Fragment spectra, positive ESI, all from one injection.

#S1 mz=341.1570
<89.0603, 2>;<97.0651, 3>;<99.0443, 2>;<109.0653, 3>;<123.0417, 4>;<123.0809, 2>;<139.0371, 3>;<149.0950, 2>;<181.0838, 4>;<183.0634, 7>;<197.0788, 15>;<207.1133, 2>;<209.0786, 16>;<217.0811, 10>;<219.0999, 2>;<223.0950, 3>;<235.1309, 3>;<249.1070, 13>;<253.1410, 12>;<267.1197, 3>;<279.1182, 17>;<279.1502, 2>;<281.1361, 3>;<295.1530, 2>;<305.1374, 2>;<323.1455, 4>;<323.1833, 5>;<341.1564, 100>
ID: Ion formula probably C15H26NaO7+. Another ion of the same compound would help confirm this. Retention 4.5 min.

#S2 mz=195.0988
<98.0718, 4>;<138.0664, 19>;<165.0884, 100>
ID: Ion formula probably C7H11N6O+. May be an in-source fragment. Retention 4.4 min.

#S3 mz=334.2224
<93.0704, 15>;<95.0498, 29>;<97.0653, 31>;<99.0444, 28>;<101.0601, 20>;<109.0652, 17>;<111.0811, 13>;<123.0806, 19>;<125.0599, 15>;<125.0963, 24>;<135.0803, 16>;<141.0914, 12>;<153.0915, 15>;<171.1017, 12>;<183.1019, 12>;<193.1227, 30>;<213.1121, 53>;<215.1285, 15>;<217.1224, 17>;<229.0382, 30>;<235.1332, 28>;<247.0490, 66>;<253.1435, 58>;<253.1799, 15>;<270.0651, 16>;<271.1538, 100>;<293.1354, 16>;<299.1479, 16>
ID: Ion formula probably C16H32NO6+. Retention 4.5 min.

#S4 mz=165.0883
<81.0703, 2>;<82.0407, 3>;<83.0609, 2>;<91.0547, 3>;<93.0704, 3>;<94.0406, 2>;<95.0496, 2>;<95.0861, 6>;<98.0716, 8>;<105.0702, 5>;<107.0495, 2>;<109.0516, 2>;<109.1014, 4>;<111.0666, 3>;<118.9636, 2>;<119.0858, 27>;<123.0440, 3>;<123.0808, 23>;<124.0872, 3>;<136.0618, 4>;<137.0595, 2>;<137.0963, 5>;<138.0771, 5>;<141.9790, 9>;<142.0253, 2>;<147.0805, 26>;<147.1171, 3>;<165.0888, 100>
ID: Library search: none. No confident formula. Losses from the precursor: HCN to 138.0771. Small ions: 136.0618 C5H6N5+, 123.0808 C8H11O+, 109.1014 C8H13+, 98.0716 C4H8N3+, 95.0861 C7H11+. Commonly read as 136.0618 (protonated adenine), though other structures fit. Retention 4.4 min.

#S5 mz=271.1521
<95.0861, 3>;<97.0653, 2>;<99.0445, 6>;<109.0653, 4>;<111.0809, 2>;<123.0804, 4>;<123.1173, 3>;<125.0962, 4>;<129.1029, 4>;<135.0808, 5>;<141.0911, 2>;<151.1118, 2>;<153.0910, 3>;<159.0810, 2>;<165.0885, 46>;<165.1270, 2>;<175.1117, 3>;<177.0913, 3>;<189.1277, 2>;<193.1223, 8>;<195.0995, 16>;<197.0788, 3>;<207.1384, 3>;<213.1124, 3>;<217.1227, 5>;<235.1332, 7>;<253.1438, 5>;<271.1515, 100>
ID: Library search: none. Candidate ion formulas, none certain: C12H24NaO5+ (score 0.19, explains 78%). Small ions: 141.0911 C8H13O2+, 129.1029 C6H13N2O+, 123.0804 C8H11O+, 95.0861 C7H11+. Retention 4.5 min.

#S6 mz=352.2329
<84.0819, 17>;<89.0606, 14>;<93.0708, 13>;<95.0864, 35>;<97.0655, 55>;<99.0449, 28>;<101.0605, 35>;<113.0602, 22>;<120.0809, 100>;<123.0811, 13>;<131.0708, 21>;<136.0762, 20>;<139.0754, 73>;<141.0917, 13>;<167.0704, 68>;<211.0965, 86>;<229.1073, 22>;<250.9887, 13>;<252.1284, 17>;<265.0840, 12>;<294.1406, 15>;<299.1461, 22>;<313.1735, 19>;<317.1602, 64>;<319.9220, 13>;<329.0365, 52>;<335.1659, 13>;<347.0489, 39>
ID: Ion formula probably C16H34NO7+. Retention 4.4 min.

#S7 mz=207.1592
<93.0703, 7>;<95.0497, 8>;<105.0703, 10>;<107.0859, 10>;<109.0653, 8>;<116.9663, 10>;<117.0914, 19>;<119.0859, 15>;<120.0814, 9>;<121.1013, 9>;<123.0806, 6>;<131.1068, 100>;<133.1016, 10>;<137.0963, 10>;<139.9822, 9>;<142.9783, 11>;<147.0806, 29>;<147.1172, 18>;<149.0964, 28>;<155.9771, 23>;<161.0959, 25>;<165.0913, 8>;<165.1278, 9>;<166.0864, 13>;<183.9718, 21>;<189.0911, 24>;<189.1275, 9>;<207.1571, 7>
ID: Likely formula C10H22O4 ([M+H]+, ion C10H23O4+). Retention 4.5 min.

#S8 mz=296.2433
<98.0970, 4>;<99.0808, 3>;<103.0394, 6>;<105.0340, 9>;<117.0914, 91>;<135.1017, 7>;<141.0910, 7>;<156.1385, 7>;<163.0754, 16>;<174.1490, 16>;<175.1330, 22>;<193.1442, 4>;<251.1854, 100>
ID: Tentatively CCOCC(C)OCC(C)OCC(C)OCC(C)O (C14H30O5, [M+NH4]+). Likely class: Organooxygen compounds. Retention 4.5 min.
Structure candidates for C14H30O5 [M+NH4]+, most likely first: CCOCC(C)OCC(C)OCC(C)OCC(C)O, p=0.61 | 2-[2-[2-(2-ethoxypropoxy)propoxy]propoxy]propan-1-ol, CCOC(C)COC(C)COC(C)COC(C)CO, p=0.06 | other, p=0.33

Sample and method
Sample origin: Pseudo-nitzschia delicatissima
Instrument: Q Exactive
Method: Q Exactive, positive mode, top5 DDA
Extract: 20% methanol
Material: cell extract
Title: Pseudonitzschia Cell Extracts 191228
